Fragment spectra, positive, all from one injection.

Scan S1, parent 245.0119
129.998	4
139.004	7
172.957	100	C7H3Cl2O+
173.962	11
174.952	45
175.955	5
190.950	4
190.967	6	C7H5Cl2O2+
192.962	15
216.067	4
What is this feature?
Ion formula probably C11H11Cl2O2+. Estimated probability 0.62. RT = 7.1 min

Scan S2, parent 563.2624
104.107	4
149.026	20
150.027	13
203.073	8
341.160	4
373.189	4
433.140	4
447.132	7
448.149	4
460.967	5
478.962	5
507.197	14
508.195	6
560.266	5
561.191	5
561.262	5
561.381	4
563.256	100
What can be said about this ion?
Losses from the precursor: C4H8 to 507.197. By mass alone: 104.107 C5H14NO+. Commonly read as 104.107 (choline), though other structures fit. No formula scored well. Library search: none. RT = 7.5 min

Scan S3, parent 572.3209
149.023	63	C8H5O3+
150.026	8
159.079	18	C11H11O+
185.061	8	C12H9O2+
203.069	100	C12H11O3+
204.073	14
351.085	6
353.168	5
373.200	4
521.215	3
Identity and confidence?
Ion C32H46NO8+, likely [M+NH4]+ of C32H42O8; structure open. This ion alone may not settle the call. Estimated probability 0.76. RT = 7.7 min

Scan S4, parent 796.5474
146.979	11
149.023	22	C8H5O3+
184.072	100
185.075	8
311.104	6
489.084	4
573.485	3
613.479	53
614.484	24
615.491	4
737.475	31	C39H71NaO9P+
738.472	12	C38H70NNaO9P+
739.474	3
763.211	4
780.538	5
796.550	20	C42H80NNaO9P+ precursor
Best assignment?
Ion formula probably C42H80NNaO9P+. Estimated probability 0.64. RT = 8.1 min

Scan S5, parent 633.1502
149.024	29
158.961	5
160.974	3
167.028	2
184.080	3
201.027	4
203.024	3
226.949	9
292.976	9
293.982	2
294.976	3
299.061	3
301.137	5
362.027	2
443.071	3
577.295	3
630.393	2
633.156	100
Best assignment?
Reads as siloxane background ion. A better scan would help confirm this. Estimated probability 0.93. RT = 8.2 min

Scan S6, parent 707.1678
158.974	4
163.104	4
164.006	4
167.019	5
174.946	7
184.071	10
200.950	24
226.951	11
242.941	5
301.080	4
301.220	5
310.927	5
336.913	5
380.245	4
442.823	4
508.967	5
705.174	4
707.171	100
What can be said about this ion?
Reads as siloxane background ion. A better scan would help confirm this. Estimated probability 0.93. RT = 8.6 min

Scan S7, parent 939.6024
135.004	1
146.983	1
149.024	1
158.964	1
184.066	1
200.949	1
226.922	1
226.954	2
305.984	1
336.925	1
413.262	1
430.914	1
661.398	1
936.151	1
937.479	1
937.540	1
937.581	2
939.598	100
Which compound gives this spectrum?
Ion formula probably C56H84NaO10+. This ion alone may not settle the call. RT = 8.6 min

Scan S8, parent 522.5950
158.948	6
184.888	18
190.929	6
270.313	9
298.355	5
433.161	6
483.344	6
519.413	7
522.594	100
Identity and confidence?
Ion formula probably C36H76N+. A better scan would help confirm this. RT = 8.9 min

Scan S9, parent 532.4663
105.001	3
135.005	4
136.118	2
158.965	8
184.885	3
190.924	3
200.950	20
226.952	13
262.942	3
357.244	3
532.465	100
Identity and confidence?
Composition C32H63NNaO3+; not identified further. This ion alone may not settle the call. RT = 8.9 min

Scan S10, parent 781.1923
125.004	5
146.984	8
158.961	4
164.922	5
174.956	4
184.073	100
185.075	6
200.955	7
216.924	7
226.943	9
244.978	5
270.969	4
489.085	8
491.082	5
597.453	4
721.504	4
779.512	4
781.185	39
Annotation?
Reads as siloxane background ion. A better scan would help confirm this. Estimated probability 0.93. RT = 9.0 min

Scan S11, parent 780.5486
135.005	5
146.983	8	C4H4O4P+
174.927	4
184.021	5
184.072	100	C5H15NO4P+
185.080	6	C9H13O4+
186.072	6
200.950	19
216.922	9
226.950	10
243.940	5
328.991	4
331.133	3
336.918	3
354.887	3
368.873	4
721.490	5
722.489	3
Which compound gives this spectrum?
Ion C44H79NO8P+, likely [M+H]+ of C44H78NO8P; structure open. Class: Glycerophospholipids. Estimated probability 0.76. RT = 9.0 min

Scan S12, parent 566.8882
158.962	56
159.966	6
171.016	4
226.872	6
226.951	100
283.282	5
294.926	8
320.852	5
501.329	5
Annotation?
Reads as salt cluster ion (C8O8F12Na5+). Estimated probability 0.86. RT = 9.1 min

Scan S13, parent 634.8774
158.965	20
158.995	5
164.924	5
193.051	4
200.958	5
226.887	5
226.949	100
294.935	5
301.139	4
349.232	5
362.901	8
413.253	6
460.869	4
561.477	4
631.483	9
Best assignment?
Reads as inorganic or metal-containing ion. Estimated probability 0.80. RT = 9.2 min

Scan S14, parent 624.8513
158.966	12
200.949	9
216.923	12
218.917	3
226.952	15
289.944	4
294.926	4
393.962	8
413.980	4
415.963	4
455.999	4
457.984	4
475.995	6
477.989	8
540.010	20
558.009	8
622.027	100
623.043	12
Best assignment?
Reads as inorganic or metal-containing ion. A better scan would help confirm this. Estimated probability 0.72. RT = 9.3 min

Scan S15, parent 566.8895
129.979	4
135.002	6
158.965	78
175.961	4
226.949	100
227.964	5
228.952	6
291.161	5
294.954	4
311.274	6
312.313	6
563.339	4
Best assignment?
Reads as inorganic or metal-containing ion. Estimated probability 0.80. RT = 9.3 min

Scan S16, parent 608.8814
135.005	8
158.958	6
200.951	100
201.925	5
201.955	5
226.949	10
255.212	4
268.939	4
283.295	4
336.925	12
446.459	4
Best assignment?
Reads as inorganic or metal-containing ion. Estimated probability 0.80. RT = 9.3 min

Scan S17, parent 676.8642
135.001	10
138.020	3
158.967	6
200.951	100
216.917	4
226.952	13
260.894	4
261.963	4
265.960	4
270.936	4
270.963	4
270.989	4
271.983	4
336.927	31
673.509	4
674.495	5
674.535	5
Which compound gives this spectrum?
Reads as inorganic or metal-containing ion. Estimated probability 0.80. RT = 9.3 min

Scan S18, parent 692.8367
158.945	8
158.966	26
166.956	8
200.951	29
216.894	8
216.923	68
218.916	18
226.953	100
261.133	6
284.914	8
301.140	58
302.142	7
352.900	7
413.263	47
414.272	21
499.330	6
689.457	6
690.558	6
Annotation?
Reads as inorganic or metal-containing ion. Estimated probability 0.80. RT = 9.3 min

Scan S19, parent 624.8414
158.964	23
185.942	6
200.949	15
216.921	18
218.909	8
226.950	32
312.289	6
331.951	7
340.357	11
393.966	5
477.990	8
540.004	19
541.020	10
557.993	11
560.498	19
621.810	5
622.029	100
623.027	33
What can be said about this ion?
Reads as inorganic or metal-containing ion. A better scan would help confirm this. Estimated probability 0.76. RT = 9.5 min

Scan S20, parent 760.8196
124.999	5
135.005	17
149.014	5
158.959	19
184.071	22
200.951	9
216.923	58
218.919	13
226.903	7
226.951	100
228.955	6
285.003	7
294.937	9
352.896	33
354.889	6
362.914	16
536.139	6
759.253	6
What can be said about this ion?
Reads as salt cluster ion (C10H10O20ClNa12+). Estimated probability 0.53. RT = 9.6 min

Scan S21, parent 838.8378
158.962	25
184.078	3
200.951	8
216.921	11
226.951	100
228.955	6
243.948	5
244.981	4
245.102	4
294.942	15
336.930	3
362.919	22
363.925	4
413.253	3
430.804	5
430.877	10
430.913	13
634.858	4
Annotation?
Reads as salt cluster ion (C12H8O20F6Na11+). Estimated probability 0.89. RT = 9.6 min

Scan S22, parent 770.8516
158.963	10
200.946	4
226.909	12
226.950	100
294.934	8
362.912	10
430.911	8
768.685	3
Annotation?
Reads as salt cluster ion (C11H7O18F6Na10+). Estimated probability 0.90. RT = 9.6 min

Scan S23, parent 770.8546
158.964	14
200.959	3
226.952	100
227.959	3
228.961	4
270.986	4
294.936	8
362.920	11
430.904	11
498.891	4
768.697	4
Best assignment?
Reads as salt cluster ion (C11H7O18F6Na10+). A better scan would help confirm this. Estimated probability 0.88. RT = 9.7 min

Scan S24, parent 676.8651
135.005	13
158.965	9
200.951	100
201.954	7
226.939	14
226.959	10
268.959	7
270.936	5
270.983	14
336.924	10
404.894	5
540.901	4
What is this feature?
Reads as inorganic or metal-containing ion. Estimated probability 0.80. RT = 9.7 min

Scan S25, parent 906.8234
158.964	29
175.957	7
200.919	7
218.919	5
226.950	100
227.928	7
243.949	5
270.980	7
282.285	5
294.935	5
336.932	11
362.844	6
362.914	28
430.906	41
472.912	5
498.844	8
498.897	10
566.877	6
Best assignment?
Reads as salt cluster ion (C13H13O26Na14+). A better scan would help confirm this. Estimated probability 0.88. RT = 9.7 min

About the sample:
Source given for the study: animalia
Mass spectrometer: maXis
Preparation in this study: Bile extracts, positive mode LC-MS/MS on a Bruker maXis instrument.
Method: positive mode LC-MS/MS, maXis
Material: bile
Title: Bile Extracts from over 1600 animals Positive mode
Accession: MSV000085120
